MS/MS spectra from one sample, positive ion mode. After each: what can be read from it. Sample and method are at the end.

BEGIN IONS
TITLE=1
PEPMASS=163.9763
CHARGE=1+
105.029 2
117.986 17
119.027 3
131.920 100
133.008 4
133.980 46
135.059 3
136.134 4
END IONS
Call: Likely inorganic or metal-containing ion. A better scan would help confirm this. Observed at 19.2 min.

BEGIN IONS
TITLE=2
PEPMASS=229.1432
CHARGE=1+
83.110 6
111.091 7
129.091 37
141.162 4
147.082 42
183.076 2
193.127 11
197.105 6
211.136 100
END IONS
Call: C12H21O4+; most likely C12H20O4 as [M+H]+. No structure assigned. Observed at 19.2 min.

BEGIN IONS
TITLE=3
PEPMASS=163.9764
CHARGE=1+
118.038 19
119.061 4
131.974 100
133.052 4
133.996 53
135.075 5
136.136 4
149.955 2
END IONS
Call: Likely inorganic or metal-containing ion. A better scan would help confirm this. Observed at 19.3 min.

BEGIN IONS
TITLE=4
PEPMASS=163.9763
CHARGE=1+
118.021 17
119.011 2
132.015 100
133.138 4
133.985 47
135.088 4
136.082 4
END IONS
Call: Likely inorganic or metal-containing ion. A better scan would help confirm this. Observed at 19.3 min.

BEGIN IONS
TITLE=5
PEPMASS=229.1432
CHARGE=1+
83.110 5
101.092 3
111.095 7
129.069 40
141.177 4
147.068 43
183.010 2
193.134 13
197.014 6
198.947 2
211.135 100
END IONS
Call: C12H21O4+; most likely C12H20O4 as [M+H]+. No structure assigned. Observed at 19.2 min.

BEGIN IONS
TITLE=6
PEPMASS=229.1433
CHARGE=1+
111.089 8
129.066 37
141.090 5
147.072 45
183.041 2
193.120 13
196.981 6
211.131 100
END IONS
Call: C12H21O4+; most likely C12H20O4 as [M+H]+. No structure assigned. Observed at 19.3 min.

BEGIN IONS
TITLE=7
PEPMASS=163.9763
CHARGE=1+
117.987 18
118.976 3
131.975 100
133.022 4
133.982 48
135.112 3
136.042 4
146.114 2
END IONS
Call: Likely inorganic or metal-containing ion. A better scan would help confirm this. Observed at 19.2 min.

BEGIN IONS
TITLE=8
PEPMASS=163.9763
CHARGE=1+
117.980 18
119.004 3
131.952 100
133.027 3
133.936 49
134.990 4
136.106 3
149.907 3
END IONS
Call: Likely inorganic or metal-containing ion. A better scan would help confirm this. Observed at 19.2 min.

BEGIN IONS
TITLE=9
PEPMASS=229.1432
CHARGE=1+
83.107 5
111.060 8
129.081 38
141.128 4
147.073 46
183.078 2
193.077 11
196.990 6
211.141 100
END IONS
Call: Tentative composition C12H21O4+. A better scan would help confirm this. Much of the strong signal is not assigned to this ion. Observed at 19.2 min.

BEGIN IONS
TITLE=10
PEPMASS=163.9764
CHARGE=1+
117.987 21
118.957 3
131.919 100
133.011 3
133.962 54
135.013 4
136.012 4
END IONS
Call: Likely inorganic or metal-containing ion. A better scan would help confirm this. Observed at 19.3 min.

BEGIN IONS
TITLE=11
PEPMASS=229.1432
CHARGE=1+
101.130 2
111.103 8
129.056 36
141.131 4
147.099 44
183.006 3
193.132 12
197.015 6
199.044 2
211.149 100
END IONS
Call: Tentative composition C12H21O4+. A better scan would help confirm this. Much of the strong signal is not assigned to this ion. Observed at 19.3 min.

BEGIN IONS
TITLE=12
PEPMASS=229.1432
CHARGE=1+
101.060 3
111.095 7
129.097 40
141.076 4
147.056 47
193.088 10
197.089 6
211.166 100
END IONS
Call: Ion formula C12H21O4+; adduct and structure open. A better scan would help confirm this. Much of the strong signal is not assigned to this ion. Observed at 19.3 min.

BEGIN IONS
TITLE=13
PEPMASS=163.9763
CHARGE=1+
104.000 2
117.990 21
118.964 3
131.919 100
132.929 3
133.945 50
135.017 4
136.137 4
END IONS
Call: Likely inorganic or metal-containing ion. A better scan would help confirm this. Observed at 19.3 min.

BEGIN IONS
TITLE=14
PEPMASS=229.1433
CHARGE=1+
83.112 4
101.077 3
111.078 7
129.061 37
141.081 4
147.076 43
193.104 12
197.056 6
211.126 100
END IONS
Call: C12H21O4+; most likely C12H20O4 as [M+H]+. No structure assigned. Much of the strong signal is not assigned to this ion. Observed at 19.3 min.

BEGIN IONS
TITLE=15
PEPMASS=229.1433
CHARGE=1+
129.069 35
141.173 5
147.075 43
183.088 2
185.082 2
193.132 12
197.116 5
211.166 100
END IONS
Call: Tentative composition C12H21O4+. A better scan would help confirm this. Much of the strong signal is not assigned to this ion. Observed at 19.2 min.

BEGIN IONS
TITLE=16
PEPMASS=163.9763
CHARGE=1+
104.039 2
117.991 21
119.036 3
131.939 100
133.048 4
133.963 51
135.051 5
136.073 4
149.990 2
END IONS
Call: Likely inorganic or metal-containing ion. A better scan would help confirm this. Observed at 19.3 min.

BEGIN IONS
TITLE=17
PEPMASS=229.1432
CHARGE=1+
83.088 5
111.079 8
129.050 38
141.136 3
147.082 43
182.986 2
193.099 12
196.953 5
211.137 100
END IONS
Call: Tentative composition C12H21O4+. Much of the strong signal is not assigned to this ion. Observed at 19.3 min.

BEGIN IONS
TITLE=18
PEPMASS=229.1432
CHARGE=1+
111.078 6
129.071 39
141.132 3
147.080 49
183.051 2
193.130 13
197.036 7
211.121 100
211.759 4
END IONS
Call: Tentative composition C12H21O4+. A better scan would help confirm this. Much of the strong signal is not assigned to this ion. Observed at 19.2 min.

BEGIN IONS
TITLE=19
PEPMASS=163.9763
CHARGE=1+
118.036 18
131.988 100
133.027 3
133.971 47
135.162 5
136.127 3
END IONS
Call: Likely inorganic or metal-containing ion. A better scan would help confirm this. Observed at 19.2 min.

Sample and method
Organism or sample type: Homo sapiens
Mass spectrometer: LTQ Orbitrap Velos (Thermo Scientific)
Material: maternal plasma
Project: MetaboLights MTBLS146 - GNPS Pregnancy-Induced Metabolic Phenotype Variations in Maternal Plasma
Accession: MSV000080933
